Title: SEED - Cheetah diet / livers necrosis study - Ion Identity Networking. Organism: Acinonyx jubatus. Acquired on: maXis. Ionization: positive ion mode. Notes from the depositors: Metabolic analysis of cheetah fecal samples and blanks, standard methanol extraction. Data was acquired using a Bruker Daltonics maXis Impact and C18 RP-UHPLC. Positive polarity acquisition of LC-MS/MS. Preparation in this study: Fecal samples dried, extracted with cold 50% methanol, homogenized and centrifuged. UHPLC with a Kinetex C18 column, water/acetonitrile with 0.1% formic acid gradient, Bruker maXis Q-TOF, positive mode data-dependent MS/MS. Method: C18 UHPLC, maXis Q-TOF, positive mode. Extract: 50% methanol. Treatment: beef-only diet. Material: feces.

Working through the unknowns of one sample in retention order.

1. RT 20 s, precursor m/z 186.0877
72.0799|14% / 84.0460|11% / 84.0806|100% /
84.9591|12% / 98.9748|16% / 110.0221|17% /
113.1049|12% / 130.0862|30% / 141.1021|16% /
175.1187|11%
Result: Small ions: 130.0862 C6H12NO2+, 84.0806 C5H10N+. Often a marker: 84.0806 (lysine or pipecolate immonium); isomers are possible. Formula candidates: C7H12N3O3+, score 0.09. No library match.

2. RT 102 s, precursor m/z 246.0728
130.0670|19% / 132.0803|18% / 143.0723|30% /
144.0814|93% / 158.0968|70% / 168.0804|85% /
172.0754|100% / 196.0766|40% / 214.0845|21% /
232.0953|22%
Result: Small ions: 132.0803 C9H10N+. No formula scored well. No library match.

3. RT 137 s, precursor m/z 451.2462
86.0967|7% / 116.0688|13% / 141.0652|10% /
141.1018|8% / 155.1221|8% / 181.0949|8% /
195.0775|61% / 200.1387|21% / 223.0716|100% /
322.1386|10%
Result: Small ions: 141.0652 C6H9N2O2+, 86.0967 C5H12N+. No formula scored well. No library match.

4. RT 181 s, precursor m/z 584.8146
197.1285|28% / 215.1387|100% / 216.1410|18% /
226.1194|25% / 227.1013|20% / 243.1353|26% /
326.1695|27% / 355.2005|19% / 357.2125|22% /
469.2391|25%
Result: No formula scored well. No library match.

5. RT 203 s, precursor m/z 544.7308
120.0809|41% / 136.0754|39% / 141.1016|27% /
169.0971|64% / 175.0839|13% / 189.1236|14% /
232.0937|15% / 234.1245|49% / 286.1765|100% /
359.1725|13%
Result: Small ions: 169.0971 C8H13N2O2+, 136.0754 C8H10NO+, 120.0809 C8H10N+. Often a marker: 136.0754 (tyrosine immonium), 120.0809 (phenylalanine immonium); isomers are possible. No formula scored well. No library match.

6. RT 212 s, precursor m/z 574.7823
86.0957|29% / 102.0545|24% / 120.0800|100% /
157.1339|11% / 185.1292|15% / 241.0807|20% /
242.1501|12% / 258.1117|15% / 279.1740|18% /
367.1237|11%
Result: Small ions: 157.1339 C8H17N2O+, 102.0545 C4H8NO2+. No formula scored well. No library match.

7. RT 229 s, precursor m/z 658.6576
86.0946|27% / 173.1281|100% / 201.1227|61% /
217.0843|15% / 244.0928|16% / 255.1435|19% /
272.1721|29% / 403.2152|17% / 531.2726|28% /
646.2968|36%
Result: Small ions: 173.1281 C8H17N2O2+. No formula scored well. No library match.

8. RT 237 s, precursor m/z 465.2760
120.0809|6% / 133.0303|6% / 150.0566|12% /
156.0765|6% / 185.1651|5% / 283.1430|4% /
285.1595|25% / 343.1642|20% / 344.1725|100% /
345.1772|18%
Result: Small ions: 156.0765 C6H10N3O2+, 120.0809 C8H10N+. No formula scored well. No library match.
